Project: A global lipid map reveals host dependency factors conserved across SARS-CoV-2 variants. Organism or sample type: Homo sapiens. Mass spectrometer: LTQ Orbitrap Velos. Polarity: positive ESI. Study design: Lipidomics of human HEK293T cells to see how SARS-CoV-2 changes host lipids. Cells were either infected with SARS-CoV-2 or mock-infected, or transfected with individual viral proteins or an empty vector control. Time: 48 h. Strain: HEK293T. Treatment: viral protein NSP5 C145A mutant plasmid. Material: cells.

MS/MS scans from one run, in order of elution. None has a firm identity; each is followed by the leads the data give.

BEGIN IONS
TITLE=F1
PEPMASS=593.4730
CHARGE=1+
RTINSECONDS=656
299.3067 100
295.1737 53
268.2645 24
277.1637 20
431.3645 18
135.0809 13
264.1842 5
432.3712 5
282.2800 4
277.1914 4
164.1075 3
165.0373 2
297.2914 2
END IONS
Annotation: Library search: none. Tentative formulas, best first: C35H65N2O3S+, score 0.14. Small ions: 135.0809 C9H11O+.

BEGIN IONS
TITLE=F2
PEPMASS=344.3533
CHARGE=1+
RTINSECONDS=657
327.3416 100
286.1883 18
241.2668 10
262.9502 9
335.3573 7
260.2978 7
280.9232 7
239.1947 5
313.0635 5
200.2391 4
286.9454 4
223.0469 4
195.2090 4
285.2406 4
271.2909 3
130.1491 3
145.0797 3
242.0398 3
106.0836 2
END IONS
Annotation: Best ion formula, uncertain: C21H46NO2+. Much of the strong signal is not assigned to this ion.

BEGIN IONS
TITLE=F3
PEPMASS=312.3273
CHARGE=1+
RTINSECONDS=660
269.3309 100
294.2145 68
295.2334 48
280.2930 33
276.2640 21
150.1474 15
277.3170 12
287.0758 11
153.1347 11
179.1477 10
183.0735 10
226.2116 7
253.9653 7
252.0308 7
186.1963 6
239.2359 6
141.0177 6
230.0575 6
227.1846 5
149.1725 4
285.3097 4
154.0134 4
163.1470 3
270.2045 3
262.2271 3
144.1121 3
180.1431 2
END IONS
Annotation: Best ion formula, uncertain: C20H42NO+. A better scan would help confirm this. Much of the strong signal is not assigned to this ion.

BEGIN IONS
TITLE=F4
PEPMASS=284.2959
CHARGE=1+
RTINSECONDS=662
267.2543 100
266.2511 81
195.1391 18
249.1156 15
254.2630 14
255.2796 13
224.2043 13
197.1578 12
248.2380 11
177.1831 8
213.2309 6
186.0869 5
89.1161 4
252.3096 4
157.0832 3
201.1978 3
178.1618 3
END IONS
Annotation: Best ion formula, uncertain: C18H38NO+. Much of the strong signal is not assigned to this ion.

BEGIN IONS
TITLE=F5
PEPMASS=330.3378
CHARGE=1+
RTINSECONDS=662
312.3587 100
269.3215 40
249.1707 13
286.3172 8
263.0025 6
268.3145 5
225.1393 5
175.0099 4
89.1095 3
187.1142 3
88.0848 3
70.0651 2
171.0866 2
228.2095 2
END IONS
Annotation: Best ion formula, uncertain: C20H44NO2+.

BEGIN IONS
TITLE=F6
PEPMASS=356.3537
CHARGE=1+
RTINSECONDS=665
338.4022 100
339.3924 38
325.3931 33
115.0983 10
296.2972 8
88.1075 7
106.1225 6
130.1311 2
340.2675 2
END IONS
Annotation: Best ion formula, uncertain: C22H46NO2+.

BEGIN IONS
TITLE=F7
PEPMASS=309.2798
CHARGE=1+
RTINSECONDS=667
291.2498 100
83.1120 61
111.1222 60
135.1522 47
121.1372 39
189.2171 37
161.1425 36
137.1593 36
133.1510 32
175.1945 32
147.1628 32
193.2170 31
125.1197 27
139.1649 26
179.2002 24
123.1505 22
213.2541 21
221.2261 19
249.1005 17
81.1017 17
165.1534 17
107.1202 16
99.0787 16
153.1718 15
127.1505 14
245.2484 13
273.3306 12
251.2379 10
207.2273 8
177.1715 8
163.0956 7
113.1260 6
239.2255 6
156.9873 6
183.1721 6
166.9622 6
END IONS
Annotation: Best ion formula, uncertain: C20H37O2+. Much of the strong signal is not assigned to this ion.

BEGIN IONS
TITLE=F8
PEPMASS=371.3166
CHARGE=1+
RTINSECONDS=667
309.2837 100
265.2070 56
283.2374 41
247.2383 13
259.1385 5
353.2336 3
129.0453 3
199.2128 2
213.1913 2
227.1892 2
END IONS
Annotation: Best ion formula, uncertain: C22H43O4+. A better scan would help confirm this. Much of the strong signal is not assigned to this ion.

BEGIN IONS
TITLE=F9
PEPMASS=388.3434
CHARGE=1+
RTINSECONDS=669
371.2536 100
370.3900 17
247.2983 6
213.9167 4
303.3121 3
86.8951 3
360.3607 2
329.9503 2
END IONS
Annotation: The ion is C22H46NO4+. A better scan would help confirm this. Much of the strong signal is not assigned to this ion.

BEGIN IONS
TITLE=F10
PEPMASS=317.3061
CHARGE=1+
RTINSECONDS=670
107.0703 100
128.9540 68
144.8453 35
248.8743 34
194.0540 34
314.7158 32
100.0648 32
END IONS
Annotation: Best ion formula, uncertain: C19H41O3+. A better scan would help confirm this.

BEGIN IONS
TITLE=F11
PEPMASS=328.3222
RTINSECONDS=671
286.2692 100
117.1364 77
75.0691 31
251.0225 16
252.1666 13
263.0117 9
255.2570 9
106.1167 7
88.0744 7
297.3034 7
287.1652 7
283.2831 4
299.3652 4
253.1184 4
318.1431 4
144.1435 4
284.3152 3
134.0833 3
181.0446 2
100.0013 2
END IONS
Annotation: Best ion formula, uncertain: C20H42NO2+. Much of the strong signal is not assigned to this ion.

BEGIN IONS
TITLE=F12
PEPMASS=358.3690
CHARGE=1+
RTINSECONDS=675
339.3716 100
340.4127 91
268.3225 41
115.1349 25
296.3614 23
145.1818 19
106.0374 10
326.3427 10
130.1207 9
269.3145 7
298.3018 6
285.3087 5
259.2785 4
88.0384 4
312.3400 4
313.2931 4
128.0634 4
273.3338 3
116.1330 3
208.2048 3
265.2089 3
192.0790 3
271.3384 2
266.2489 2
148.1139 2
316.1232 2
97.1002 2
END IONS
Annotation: Best ion formula, uncertain: C22H48NO2+.

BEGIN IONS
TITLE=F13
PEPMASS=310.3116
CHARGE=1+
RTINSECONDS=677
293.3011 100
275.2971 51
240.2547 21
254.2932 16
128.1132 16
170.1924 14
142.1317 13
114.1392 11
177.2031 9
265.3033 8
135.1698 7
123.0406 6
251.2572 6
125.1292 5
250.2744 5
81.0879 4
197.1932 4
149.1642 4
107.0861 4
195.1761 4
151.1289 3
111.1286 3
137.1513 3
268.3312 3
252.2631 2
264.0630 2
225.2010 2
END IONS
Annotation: Best ion formula, uncertain: C20H40NO+. A better scan would help confirm this. Much of the strong signal is not assigned to this ion.

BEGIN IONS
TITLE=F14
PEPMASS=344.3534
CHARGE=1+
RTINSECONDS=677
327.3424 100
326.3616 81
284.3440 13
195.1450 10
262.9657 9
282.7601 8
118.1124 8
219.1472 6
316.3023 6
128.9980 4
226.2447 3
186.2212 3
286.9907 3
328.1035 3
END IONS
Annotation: The ion is C21H46NO2+. A better scan would help confirm this. Much of the strong signal is not assigned to this ion.

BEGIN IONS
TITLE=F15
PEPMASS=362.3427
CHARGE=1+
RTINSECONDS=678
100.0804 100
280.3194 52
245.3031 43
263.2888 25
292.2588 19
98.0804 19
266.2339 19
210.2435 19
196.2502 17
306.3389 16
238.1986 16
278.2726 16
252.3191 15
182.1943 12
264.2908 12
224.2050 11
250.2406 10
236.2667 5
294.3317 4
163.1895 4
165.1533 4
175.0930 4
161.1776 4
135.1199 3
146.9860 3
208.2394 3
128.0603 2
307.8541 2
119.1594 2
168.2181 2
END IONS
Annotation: Best ion formula, uncertain: C24H44NO+. Much of the strong signal is not assigned to this ion.
